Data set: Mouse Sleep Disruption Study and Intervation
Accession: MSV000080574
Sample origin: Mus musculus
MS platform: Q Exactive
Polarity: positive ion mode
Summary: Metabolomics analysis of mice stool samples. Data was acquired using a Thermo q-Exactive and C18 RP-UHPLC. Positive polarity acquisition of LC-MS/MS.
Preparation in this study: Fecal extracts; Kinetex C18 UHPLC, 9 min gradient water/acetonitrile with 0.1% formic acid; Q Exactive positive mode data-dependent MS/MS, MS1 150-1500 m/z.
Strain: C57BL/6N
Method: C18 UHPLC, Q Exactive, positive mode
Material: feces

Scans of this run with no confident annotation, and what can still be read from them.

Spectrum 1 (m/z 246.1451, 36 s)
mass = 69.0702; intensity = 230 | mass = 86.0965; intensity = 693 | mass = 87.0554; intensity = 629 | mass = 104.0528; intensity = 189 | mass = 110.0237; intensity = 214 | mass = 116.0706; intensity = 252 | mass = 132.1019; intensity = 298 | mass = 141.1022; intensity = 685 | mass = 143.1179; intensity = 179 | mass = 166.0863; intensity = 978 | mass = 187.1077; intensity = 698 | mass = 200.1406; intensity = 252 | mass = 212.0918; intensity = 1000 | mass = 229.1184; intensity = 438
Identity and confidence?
Precursor loses NH3 to 229.1184, CH2O2 to 200.1406. Main product ions: 187.1077 C8H15N2O3+, 166.0863 C9H12NO2+, 86.0965 C5H12N+. The ion is C10H20N3O4+. Likely class: Carboxylic acids and derivatives. (p = 1.00)

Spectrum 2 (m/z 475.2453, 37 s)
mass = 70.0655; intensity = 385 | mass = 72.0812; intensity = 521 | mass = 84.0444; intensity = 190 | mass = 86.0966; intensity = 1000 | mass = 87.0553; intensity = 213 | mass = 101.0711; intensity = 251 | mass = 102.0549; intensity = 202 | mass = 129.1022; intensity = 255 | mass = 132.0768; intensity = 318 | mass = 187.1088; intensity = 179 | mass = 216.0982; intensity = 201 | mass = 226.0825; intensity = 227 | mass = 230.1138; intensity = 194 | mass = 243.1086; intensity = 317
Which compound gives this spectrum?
Fragments with one fitting formula: 101.0711 C4H9N2O+, 87.0553 C3H7N2O+, 86.0966 C5H12N+, 72.0812 C4H10N+, 70.0655 C4H8N+. Often a marker: 86.0966 (leucine or isoleucine immonium), 70.0655 (proline immonium); isomers are possible.

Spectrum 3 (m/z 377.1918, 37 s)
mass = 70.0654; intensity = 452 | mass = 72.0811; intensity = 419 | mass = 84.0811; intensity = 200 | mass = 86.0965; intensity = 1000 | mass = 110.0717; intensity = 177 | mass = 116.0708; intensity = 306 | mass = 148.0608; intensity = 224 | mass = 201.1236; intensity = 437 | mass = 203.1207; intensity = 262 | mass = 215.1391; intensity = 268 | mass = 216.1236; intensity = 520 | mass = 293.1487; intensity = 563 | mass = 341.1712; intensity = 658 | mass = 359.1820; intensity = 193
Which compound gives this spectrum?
Precursor loses H2O to 359.1820, 2 H2O to 341.1712, C6H10O5 to 215.1391. Fragments: 341.1712 C16H25N2O6+, 293.1487 C15H21N2O4+, 216.1236 C10H18NO4+, 86.0965 C5H12N+. Tentative composition C16H29N2O8+. (p = 0.50)

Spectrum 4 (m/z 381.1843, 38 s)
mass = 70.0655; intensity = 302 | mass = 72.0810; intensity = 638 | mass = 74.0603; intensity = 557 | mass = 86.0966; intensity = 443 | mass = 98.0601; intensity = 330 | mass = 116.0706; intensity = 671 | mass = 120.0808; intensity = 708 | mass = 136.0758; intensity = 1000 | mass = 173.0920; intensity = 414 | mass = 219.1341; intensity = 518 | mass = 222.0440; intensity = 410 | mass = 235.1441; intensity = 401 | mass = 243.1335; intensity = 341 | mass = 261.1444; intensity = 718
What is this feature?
C15H29N2O9+; most likely C15H28N2O9 as [M+H]+. No structure assigned. This scan alone may not settle the call. (p = 0.76)

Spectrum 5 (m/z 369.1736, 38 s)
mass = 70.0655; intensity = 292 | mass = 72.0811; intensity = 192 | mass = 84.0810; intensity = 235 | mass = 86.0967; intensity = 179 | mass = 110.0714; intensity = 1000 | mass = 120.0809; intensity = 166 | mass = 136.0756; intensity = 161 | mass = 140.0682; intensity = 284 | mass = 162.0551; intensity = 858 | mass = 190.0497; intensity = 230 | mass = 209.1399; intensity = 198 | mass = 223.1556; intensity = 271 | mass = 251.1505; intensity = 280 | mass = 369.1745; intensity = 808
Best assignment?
[M+Na]+ of C14H26N4O6; a weak lead is Ser-Gln-Ile, CCC(C)C(NC(=O)C(CCC(N)=O)NC(=O)C(N)CO)C(=O)O or something close to it. Likely class: Carboxylic acids and derivatives. Another ion of the same compound would help confirm this. (p = 0.51)

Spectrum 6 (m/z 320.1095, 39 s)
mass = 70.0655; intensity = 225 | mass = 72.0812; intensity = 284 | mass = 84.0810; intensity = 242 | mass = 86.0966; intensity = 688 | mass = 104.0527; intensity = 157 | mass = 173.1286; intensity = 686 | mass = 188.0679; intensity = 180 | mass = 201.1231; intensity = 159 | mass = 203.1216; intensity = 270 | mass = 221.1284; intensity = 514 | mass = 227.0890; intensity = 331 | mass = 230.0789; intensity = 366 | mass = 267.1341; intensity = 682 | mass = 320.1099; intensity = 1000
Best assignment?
Precursor loses C5H8O4 to 188.0679. Fragments: 230.0789 C11H13NNaO3+, 86.0966 C5H12N+. C14H19NNaO6+; most likely C14H19NO6 as [M+Na]+. No structure assigned. (p = 0.89)

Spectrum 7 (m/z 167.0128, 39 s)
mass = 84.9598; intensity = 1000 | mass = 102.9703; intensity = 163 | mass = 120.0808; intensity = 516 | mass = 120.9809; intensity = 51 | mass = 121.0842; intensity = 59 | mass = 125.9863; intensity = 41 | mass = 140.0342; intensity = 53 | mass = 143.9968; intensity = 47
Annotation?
Reads as calcium adduct ion (CaC5H7N2O2+). (p = 0.86)

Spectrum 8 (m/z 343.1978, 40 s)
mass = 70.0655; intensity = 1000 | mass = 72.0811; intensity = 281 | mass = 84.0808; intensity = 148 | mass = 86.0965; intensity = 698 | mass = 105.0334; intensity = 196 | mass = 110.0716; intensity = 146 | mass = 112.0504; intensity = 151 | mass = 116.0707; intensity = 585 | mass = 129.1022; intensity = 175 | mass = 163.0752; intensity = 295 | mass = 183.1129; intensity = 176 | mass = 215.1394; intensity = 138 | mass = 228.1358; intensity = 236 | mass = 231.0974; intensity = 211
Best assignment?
Fragment formulas: 86.0965 C5H12N+, 70.0655 C4H8N+. [M+H]+ of C15H26N4O5; a weak lead is Leu-Asn-Pro, CC(C)CC(N)C(=O)NC(CC(N)=O)C(=O)N1CCCC1C(=O)O or something close to it. (p = 0.51).
Chance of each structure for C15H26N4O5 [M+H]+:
Leu-Asn-Pro, CC(C)CC(N)C(=O)NC(CC(N)=O)C(=O)N1CCCC1C(=O)O 0.12
Ile-Asn-Pro, CCC(C)C(N)C(=O)NC(CC(N)=O)C(=O)N1CCCC1C(=O)O 0.06
none of these 0.82

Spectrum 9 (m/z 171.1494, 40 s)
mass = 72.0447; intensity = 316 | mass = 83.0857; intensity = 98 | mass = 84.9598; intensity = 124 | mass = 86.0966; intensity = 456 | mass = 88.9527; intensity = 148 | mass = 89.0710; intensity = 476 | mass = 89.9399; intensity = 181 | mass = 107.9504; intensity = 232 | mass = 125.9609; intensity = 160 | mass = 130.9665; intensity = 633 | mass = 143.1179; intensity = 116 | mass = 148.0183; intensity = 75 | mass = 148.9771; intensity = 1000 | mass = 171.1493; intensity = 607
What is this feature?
Precursor loses C2H4 to 143.1179. Main product ions: 89.0710 C3H9N2O+, 86.0966 C5H12N+, 72.0447 C3H6NO+. Tentative composition C9H19N2O+. Some main peaks are unassigned, so the spectrum may be mixed.

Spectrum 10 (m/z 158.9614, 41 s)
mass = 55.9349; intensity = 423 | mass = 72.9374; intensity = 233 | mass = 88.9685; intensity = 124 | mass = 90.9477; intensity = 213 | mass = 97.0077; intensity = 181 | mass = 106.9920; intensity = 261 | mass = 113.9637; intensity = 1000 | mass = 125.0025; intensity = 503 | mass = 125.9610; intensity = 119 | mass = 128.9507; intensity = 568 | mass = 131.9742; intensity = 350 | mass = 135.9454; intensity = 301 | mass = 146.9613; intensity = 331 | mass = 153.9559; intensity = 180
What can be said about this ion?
Likely inorganic or metal-containing ion. (p = 0.80)

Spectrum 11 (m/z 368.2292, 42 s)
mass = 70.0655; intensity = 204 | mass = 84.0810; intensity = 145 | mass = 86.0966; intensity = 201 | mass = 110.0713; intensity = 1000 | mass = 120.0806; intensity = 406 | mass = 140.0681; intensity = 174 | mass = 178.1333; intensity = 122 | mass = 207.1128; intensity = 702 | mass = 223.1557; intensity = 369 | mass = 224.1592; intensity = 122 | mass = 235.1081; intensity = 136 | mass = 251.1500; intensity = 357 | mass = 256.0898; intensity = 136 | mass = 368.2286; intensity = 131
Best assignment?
Peaks explained: 251.1500 C12H19N4O2+, 223.1557 C11H19N4O+, 207.1128 C11H15N2O2+, 120.0806 C8H10N+, 110.0713 C5H8N3+, 70.0655 C4H8N+. [M+H]+ of C17H29N5O4; a weak lead is CC(C)CC(N)C(=O)NC(Cc1cnc[nH]1)C(=O)NC(C(=O)O)C(C)C or something close to it. (p = 0.51)

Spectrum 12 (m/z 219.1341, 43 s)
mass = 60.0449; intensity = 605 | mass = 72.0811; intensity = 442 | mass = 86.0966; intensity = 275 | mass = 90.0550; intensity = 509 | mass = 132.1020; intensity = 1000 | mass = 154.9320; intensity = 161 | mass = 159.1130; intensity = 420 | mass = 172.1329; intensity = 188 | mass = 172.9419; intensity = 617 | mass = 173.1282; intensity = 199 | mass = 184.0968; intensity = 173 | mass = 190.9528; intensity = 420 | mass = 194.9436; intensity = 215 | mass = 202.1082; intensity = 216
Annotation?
Precursor loses NH3 to 202.1082, H2O + NH3 to 184.0968, CH2O2 to 173.1282, C2H4O2 to 159.1130. Fragment formulas: 132.1020 C6H14NO2+, 90.0550 C3H8NO2+, 72.0811 C4H10N+, 60.0449 C2H6NO+. [M+H]+ of C9H18N2O4; a weak lead is Serylleucine, CC(C)CC(NC(=O)C(N)CO)C(=O)O or something close to it. Likely class: Carboxylic acids and derivatives. (p = 0.56).
Chance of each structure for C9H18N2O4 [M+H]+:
Serylleucine, CC(C)CC(NC(=O)C(N)CO)C(=O)O 0.13
none of these 0.87

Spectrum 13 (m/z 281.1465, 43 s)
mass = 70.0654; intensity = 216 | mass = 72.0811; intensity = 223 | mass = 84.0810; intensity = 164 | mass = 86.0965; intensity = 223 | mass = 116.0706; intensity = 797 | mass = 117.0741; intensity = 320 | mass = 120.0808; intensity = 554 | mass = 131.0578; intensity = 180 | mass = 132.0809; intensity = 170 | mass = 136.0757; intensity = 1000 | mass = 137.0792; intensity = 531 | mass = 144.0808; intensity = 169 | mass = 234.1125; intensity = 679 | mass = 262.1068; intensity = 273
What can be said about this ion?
Peaks explained: 234.1125 C13H16NO3+, 136.0757 C8H10NO+, 120.0808 C8H10N+, 116.0706 C5H10NO2+. C14H21N2O4+; most likely C14H20N2O4 as [M+H]+. No structure assigned. (p = 0.77)

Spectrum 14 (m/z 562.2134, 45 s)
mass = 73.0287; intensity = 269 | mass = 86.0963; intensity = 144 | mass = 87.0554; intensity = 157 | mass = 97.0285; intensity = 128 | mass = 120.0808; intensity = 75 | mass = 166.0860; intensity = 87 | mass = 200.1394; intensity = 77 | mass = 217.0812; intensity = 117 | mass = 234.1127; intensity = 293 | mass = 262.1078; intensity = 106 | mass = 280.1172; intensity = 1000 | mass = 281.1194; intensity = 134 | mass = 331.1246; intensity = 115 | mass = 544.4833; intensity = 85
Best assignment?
Tentative composition C24H36NO14+. This scan alone may not settle the call. (p = 0.72)

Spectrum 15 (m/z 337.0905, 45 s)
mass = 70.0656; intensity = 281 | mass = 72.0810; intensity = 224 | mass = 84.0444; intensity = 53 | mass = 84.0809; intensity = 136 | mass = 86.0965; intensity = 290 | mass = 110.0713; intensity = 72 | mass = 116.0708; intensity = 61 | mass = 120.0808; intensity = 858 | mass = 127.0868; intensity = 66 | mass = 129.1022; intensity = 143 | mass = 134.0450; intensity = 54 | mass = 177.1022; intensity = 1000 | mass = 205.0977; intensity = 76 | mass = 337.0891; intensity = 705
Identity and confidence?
Fragments with one fitting formula: 120.0808 C8H10N+, 86.0965 C5H12N+, 84.0809 C5H10N+, 72.0810 C4H10N+, 70.0656 C4H8N+. Often a marker: 120.0808 (phenylalanine immonium), 86.0965 (leucine or isoleucine immonium), 70.0656 (proline immonium); isomers are possible. Tentative formulas, best first: C10H18N4O7P+, score 0.12.

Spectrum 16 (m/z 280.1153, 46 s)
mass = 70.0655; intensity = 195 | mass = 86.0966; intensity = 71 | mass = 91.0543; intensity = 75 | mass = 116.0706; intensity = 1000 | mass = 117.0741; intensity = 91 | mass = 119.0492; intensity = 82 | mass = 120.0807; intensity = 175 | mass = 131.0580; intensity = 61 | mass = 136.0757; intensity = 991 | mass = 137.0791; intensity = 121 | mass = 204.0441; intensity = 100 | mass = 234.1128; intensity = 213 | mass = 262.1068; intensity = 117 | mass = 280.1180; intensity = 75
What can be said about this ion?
Fragments with one fitting formula: 120.0807 C8H10N+, 116.0706 C5H10NO2+, 91.0543 C7H7+, 86.0966 C5H12N+, 70.0655 C4H8N+. Often a marker: 120.0807 (phenylalanine immonium), 70.0655 (proline immonium); isomers are possible.

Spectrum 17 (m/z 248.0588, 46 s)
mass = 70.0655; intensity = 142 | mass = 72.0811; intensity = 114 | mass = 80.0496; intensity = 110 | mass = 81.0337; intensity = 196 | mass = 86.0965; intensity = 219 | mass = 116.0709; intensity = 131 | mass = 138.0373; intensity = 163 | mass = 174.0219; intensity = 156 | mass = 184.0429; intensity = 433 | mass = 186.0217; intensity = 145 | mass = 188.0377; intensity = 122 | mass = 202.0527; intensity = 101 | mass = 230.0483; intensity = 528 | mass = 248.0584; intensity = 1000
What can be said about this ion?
Precursor loses H2O to 230.0483, CH2O2 to 202.0527, C2H4O2 to 188.0377, CH2O2 + H2O to 184.0429. Fragments: 230.0483 C9H12NO4S+, 184.0429 C8H10NO2S+. C9H14NO5S+; most likely C9H13NO5S as [M+H]+. No structure assigned. (p = 0.77)

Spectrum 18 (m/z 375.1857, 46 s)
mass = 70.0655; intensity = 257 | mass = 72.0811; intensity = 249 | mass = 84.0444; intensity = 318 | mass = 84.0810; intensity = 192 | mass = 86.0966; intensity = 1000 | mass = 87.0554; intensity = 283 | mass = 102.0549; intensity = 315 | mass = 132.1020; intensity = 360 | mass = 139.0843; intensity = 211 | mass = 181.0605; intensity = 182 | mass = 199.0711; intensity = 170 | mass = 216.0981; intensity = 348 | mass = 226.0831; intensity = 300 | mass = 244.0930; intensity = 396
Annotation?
Peaks explained: 244.0930 C9H14N3O5+, 216.0981 C8H14N3O4+, 132.1020 C6H14NO2+, 86.0966 C5H12N+. [M+H]+ of C15H26N4O7; a weak lead is Asn-Glu-Ile, CCC(C)C(NC(=O)C(CCC(=O)O)NC(=O)C(N)CC(N)=O)C(=O)O or something close to it. Likely class: Polypeptides. (p = 0.52).
Chance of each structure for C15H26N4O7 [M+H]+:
Asn-Glu-Ile, CCC(C)C(NC(=O)C(CCC(=O)O)NC(=O)C(N)CC(N)=O)C(=O)O 0.34
Asn-Glu-Leu, CC(C)CC(NC(=O)C(CCC(=O)O)NC(=O)C(N)CC(N)=O)C(=O)O 0.03
none of these 0.63

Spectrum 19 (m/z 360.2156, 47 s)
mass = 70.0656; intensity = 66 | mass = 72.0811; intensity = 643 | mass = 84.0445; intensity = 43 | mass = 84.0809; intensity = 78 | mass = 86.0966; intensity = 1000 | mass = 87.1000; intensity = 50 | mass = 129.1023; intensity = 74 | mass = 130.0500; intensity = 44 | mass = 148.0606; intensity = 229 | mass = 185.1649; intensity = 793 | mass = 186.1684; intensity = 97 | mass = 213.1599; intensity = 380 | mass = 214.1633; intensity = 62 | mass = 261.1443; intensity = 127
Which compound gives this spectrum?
Fragments: 213.1599 C11H21N2O2+, 185.1649 C10H21N2O+, 86.0966 C5H12N+, 72.0811 C4H10N+. [M+H]+ of C16H29N3O6; a weak lead is Leu-Val-Glu, CC(C)CC(N)C(=O)NC(C(=O)NC(CCC(=O)O)C(=O)O)C(C)C or something close to it. Likely class: Polypeptides. (p = 0.51).
Chance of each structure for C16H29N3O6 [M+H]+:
Leu-Val-Glu, CC(C)CC(N)C(=O)NC(C(=O)NC(CCC(=O)O)C(=O)O)C(C)C 0.08
Val-Leu-Glu, CC(C)CC(NC(=O)C(N)C(C)C)C(=O)NC(CCC(=O)O)C(=O)O 0.06
none of these 0.86

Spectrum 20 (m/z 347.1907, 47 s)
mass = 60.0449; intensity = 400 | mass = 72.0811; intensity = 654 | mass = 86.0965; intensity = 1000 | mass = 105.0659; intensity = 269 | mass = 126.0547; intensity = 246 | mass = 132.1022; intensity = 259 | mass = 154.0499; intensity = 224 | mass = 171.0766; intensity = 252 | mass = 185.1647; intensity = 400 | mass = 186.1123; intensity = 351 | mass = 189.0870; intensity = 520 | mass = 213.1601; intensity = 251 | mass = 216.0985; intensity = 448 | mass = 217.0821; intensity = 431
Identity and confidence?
Peaks explained: 217.0821 C8H13N2O5+, 216.0985 C8H14N3O4+, 189.0870 C7H13N2O4+, 86.0965 C5H12N+, 72.0811 C4H10N+, 60.0449 C2H6NO+. C14H27N4O6+; most likely C14H26N4O6 as [M+H]+. No structure assigned. (p = 0.83)

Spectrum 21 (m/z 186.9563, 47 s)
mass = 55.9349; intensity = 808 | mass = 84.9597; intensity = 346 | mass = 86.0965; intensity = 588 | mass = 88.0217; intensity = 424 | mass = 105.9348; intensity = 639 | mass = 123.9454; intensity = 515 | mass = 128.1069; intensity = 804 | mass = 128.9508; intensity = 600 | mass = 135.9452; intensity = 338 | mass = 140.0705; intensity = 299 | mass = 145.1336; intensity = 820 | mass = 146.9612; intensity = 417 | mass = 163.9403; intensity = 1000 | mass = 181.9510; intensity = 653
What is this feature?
Likely inorganic or metal-containing ion. (p = 0.80)

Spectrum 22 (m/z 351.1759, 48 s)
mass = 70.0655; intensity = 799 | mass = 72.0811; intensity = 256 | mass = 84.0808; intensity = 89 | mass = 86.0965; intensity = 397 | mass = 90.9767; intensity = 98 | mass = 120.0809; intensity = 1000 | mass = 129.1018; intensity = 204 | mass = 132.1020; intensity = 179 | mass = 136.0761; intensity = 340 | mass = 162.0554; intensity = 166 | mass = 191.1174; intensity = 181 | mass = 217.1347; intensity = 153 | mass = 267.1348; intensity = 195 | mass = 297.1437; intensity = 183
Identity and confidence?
Precursor loses 3 H2O to 297.1437. Tentative composition C14H27N2O8+. (p = 0.57)

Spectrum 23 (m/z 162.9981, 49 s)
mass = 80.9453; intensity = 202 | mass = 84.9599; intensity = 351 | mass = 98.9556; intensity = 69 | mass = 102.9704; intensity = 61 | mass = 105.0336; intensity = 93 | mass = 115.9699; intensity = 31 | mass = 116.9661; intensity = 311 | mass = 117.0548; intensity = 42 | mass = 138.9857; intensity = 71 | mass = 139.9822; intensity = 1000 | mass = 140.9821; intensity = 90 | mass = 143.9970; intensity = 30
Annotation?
Likely inorganic or metal-containing ion. This scan alone may not settle the call. (p = 0.78)

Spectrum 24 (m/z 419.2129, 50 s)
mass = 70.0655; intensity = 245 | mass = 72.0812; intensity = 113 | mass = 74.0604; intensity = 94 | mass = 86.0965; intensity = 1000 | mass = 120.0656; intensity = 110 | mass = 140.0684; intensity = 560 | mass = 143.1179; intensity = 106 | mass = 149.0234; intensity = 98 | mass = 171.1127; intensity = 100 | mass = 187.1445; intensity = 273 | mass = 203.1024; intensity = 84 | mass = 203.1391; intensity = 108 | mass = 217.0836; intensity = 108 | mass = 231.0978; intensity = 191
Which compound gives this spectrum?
C17H31N4O8+; most likely C17H30N4O8 as [M+H]+. No structure assigned. This scan alone may not settle the call. (p = 0.91)

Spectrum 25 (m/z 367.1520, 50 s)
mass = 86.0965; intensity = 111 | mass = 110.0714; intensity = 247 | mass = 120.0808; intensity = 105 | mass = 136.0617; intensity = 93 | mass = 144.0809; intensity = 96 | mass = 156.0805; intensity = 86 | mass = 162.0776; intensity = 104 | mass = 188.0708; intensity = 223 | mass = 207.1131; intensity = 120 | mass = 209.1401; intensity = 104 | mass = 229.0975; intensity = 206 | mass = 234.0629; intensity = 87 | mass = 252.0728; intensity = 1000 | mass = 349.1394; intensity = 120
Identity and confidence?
Main product ions: 349.1394 C17H21N2O6+, 229.0975 C13H13N2O2+, 207.1131 C11H15N2O2+, 188.0708 C11H10NO2+, 120.0808 C8H10N+, 86.0965 C5H12N+. [M+H]+ of C17H22N2O7; a weak lead is 1-beta-D-Glucopyranosyl-L-tryptophan, NC(Cc1cn(C2OC(CO)C(O)C(O)C2O)c2ccccc12)C(=O)O or something close to it. (p = 0.70).
Chance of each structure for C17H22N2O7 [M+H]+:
1-beta-D-Glucopyranosyl-L-tryptophan, NC(Cc1cn(C2OC(CO)C(O)C(O)C2O)c2ccccc12)C(=O)O 0.16
Tryptophan 2-C-mannoside, NC(Cc1c(C2OC(CO)C(O)C(O)C2O)[nH]c2ccccc12)C(=O)O 0.11
none of these 0.73

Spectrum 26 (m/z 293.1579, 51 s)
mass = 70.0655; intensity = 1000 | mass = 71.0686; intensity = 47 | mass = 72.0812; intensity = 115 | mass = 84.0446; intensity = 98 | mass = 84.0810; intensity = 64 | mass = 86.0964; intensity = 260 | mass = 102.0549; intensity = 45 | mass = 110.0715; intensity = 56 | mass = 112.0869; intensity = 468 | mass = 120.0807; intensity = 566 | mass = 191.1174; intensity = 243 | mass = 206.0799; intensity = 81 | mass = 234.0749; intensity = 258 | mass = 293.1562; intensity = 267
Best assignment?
Fragments with one fitting formula: 120.0807 C8H10N+, 86.0964 C5H12N+, 84.0446 C4H6NO+, 72.0812 C4H10N+, 70.0655 C4H8N+. Often a marker: 120.0807 (phenylalanine immonium), 86.0964 (leucine or isoleucine immonium), 70.0655 (proline immonium); isomers are possible.

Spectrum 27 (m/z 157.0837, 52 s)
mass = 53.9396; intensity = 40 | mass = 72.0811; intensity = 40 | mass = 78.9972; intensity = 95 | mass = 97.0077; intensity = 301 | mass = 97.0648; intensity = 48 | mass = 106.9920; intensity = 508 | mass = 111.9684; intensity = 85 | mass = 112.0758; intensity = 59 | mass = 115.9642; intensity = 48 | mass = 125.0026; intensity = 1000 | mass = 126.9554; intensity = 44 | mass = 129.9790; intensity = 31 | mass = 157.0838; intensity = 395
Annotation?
Tentative composition C6H14NaO3+. This scan alone may not settle the call. Some main peaks are unassigned, so the spectrum may be mixed.

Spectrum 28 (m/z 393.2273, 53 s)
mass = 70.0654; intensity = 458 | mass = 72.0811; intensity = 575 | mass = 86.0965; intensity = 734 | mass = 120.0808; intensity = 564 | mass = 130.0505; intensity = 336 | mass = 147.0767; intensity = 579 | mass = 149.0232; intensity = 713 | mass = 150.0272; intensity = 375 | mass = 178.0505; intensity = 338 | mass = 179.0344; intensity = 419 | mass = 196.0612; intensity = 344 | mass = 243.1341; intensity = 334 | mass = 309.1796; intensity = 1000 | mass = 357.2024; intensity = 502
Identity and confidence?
Fragments with one fitting formula: 130.0505 C5H8NO3+, 120.0808 C8H10N+, 86.0965 C5H12N+, 72.0811 C4H10N+, 70.0654 C4H8N+. Often a marker: 120.0808 (phenylalanine immonium), 86.0965 (leucine or isoleucine immonium), 70.0654 (proline immonium); isomers are possible.

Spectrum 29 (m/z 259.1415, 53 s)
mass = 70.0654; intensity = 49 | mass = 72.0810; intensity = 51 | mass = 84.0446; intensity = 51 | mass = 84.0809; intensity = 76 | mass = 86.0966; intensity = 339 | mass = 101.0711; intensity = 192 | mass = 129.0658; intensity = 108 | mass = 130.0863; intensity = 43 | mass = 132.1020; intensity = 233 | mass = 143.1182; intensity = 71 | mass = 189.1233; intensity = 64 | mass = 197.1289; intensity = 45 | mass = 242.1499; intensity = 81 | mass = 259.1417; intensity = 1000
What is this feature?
C13H20N2NaO2+; most likely C13H20N2O2 as [M+Na]+. No structure assigned. Another ion of the same compound would help confirm this. (p = 0.77)
